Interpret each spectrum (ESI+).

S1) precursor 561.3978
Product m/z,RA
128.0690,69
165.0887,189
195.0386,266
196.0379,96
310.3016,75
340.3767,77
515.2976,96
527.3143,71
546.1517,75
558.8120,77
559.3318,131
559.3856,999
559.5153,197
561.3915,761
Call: No formula scored well. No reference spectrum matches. RT = 10.0 min

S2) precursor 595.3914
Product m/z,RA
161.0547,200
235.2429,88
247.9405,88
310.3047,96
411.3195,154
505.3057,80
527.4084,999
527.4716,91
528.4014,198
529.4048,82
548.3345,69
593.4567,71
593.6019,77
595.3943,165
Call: No formula scored well. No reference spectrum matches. RT = 10.4 min

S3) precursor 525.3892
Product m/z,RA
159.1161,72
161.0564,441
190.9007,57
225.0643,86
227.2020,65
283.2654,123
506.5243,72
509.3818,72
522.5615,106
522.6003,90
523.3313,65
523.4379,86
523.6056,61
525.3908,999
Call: By mass alone: 159.1161 C12H15+. No formula scored well. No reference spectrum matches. RT = 9.8 min

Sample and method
Source: Homo sapiens
MS platform: maXis
Study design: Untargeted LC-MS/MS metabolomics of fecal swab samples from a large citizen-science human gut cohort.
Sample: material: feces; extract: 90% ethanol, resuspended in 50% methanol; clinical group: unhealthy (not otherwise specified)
Data set: AmericanGut3K dataset
